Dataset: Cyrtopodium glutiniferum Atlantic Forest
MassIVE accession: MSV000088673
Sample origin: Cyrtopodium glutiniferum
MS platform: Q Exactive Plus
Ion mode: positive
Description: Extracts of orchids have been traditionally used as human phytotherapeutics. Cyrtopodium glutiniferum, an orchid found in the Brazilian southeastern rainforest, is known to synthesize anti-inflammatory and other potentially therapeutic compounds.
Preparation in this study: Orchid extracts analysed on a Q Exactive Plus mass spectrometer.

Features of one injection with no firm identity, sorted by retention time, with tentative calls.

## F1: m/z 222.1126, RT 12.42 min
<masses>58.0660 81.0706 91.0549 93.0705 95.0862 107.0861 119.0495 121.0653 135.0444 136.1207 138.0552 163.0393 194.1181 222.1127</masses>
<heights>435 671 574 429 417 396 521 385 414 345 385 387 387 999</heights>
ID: Ion formula probably C12H16NO3+.
Peaks:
- 222.1127 precursor
- 194.1181 C11H16NO2+ (CO lost)
- 163.0393 C9H7O3+ (C3H9N lost)
- 138.0552 C7H8NO2+ (C5H8O lost)
- 135.0444 C8H7O2+ (C4H9NO lost)
- 121.0653 C8H9O+ (C4H7NO2 lost)
- 119.0495 C8H7O+ (C4H9NO2 lost)
- 107.0861 C8H11+ (C4H5NO3 lost)
- 95.0862 C7H11+ (C5H5NO3 lost)
- 93.0705 C7H9+ (C5H7NO3 lost)
- 91.0549 C7H7+ (C5H9NO3 lost)
- 81.0706 C6H9+ (C6H7NO3 lost)
- 58.0660 C3H8N+ (C9H8O3 lost)

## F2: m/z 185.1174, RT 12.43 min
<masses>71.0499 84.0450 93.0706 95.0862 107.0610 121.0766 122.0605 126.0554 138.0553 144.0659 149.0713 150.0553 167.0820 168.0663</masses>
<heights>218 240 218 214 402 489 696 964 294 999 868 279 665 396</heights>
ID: C10H17O3+; most likely C10H16O3 as [M+H]+. No structure assigned. Much of the strong signal is not assigned to this ion.

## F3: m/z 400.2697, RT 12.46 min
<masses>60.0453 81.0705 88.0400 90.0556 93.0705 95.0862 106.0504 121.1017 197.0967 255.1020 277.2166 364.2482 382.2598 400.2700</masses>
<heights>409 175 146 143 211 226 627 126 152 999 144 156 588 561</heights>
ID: C21H38NO6+; most likely C21H37NO6 as [M+H]+. No structure assigned.
Peaks:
- 400.2700 precursor
- 382.2598 C21H36NO5+ (H2O lost)
- 277.2166 C18H29O2+ (C3H9NO4 lost)
- 197.0967 C14H13O+
- 121.1017 C9H13+
- 106.0504 C3H8NO3+
- 95.0862 C7H11+
- 93.0705 C7H9+
- 90.0556 C3H8NO2+
- 88.0400 C3H6NO2+
- 81.0705 C6H9+
- 60.0453 C2H6NO+

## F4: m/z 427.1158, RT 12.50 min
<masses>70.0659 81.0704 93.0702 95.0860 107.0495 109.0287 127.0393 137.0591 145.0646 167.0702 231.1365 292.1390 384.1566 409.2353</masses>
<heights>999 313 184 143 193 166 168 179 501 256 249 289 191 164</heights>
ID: Low-mass fragments fit 127.0393 C6H7O3+, 109.0287 C6H5O2+, 107.0495 C7H7O+, 95.0860 C7H11+, 93.0702 C7H9+, 81.0704 C6H9+, 70.0659 C4H8N+.

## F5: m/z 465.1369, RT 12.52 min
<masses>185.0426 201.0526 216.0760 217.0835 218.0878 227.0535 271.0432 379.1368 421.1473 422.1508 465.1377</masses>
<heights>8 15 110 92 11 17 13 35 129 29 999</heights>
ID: C20H26NaO11+; most likely C20H26O11 as [M+Na]+. No structure assigned.
Structure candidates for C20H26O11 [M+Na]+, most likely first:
- 0.18 CC=Cc1cc(OC)c(OC2OC(COC(=O)CC(=O)O)C(O)C(O)C2O)c(OC)c1 (in silico)
- 0.82 none of these
Peaks:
- 465.1377 precursor
- 379.1368 C17H24NaO8+ (C3H2O3 lost)
- 271.0432 C9H12NaO8+ (C11H14O3 lost)
- 227.0535 C8H12NaO6+
- 217.0835 C11H14NaO3+
- 216.0760 C11H13NaO3+•
- 201.0526 C10H10NaO3+
- 185.0426 C6H10NaO5+

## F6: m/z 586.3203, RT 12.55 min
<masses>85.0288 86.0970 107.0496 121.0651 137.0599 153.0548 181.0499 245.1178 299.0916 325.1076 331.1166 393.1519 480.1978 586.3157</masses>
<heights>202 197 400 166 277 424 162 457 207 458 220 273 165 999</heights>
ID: Low-mass fragments fit 121.0651 C8H9O+, 107.0496 C7H7O+, 86.0970 C5H12N+, 85.0288 C4H5O2+.

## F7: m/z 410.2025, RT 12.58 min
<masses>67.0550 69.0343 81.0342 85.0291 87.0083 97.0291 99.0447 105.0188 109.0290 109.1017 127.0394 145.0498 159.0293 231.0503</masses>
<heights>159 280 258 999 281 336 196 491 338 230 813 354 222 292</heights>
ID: C17H32NO10+; most likely C17H28O10 as [M+NH4]+. No structure assigned.
Structure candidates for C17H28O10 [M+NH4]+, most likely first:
- 0.19 CCCCCCCC(=O)OC1OC(COC(=O)CC(=O)O)C(O)C(O)C1O (in silico)
- 0.81 none of these
Peaks:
- 159.0293 C6H7O5+
- 145.0498 C6H9O4+
- 127.0394 C6H7O3+
- 109.1017 C8H13+
- 109.0290 C6H5O2+
- 105.0188 C3H5O4+
- 99.0447 C5H7O2+
- 97.0291 C5H5O2+
- 87.0083 C3H3O3+
- 85.0291 C4H5O2+
- 81.0342 C5H5O+
- 69.0343 C4H5O+
- 67.0550 C5H7+

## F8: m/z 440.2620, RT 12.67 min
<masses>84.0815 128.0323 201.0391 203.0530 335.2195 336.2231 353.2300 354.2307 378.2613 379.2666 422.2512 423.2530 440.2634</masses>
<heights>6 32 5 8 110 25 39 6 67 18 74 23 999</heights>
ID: C21H39NNaO7+; most likely C21H39NO7 as [M+Na]+. No structure assigned.

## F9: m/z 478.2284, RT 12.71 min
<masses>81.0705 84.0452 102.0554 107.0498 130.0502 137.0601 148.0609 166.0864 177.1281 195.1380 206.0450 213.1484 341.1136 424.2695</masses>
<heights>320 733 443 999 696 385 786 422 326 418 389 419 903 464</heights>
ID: Ion formula probably C21H36NO11+.
Peaks:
- 206.0450 C10H8NO4+
- 195.1380 C12H19O2+
- 177.1281 C12H17O+
- 166.0864 C9H12NO2+
- 148.0609 C5H10NO4+
- 137.0601 C8H9O2+
- 130.0502 C5H8NO3+
- 107.0498 C7H7O+
- 102.0554 C4H8NO2+
- 84.0452 C4H6NO+
- 81.0705 C6H9+

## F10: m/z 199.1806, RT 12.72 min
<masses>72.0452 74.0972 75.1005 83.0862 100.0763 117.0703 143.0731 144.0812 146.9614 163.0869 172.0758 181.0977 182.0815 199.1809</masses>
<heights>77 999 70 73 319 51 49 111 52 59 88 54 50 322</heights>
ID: C11H23N2O+; most likely C11H22N2O as [M+H]+. No structure assigned. Class: Organic carbonic acids and derivatives. This scan alone may not settle the call.
Structure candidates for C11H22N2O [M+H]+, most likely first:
- 0.15 3-cyclohexyl-1,1-diethylurea, CCN(CC)C(=O)NC1CCCCC1
- 0.05 3-(cyclopentylmethyl)-1,1-diethylurea, CCN(CC)C(=O)NCC1CCCC1
- 0.80 none of these
Peaks:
- 199.1809 precursor
- 100.0763 C5H10NO+ (C6H13N lost)
- 83.0862 C6H11+ (C5H12N2O lost)
- 74.0972 C4H12N+ (C7H11NO lost)
- 72.0452 C3H6NO+ (C8H17N lost)

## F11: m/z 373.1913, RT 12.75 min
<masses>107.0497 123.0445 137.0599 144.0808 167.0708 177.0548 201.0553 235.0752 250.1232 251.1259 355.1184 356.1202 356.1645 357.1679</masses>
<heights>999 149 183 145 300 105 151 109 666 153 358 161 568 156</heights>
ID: Low-mass fragments fit 123.0445 C7H7O2+, 107.0497 C7H7O+. Ranked ion formulas (unconfirmed): C16H29N4O4S+, score 0.45.

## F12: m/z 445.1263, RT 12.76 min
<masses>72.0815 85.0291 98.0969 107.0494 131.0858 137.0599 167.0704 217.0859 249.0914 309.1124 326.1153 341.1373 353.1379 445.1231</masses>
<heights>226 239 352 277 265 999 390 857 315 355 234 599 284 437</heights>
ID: Low-mass fragments fit 131.0858 C10H11+, 107.0494 C7H7O+, 98.0969 C6H12N+, 85.0291 C4H5O2+, 72.0815 C4H10N+.

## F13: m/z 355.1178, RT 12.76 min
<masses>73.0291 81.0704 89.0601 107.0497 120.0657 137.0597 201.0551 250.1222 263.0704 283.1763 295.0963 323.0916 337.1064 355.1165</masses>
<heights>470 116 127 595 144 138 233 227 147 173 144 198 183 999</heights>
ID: Precursor loses CH4O to 323.0916. Low-mass fragments fit 120.0657 C4H10NO3+, 107.0497 C7H7O+, 89.0601 C4H9O2+, 81.0704 C6H9+, 73.0291 C3H5O2+.

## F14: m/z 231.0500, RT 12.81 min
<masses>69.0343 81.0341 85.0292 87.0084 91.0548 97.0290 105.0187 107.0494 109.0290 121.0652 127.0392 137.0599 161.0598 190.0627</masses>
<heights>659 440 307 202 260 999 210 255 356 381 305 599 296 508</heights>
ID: Ion formula probably C9H11O7+.
Peaks:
- 127.0392 C6H7O3+ (C3H4O4 lost)
- 109.0290 C6H5O2+ (C3H6O5 lost)
- 107.0494 C7H7O+ (C2H4O6 lost)
- 105.0187 C3H5O4+ (C6H6O3 lost)
- 97.0290 C5H5O2+ (C4H6O5 lost)
- 91.0548 C7H7+ (C2H4O7 lost)
- 87.0084 C3H3O3+ (C6H8O4 lost)
- 85.0292 C4H5O2+ (C5H6O5 lost)
- 81.0341 C5H5O+ (C4H6O6 lost)
- 69.0343 C4H5O+ (C5H6O6 lost)

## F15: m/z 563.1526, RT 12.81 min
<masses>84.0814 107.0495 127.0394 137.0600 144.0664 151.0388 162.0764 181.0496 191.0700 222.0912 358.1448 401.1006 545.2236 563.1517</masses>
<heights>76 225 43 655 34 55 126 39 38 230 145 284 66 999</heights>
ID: Precursor loses C6H10O5 to 401.1006. Low-mass fragments fit 162.0764 C6H12NO4+, 144.0664 C6H10NO3+, 127.0394 C6H7O3+, 107.0495 C7H7O+, 84.0814 C5H10N+.
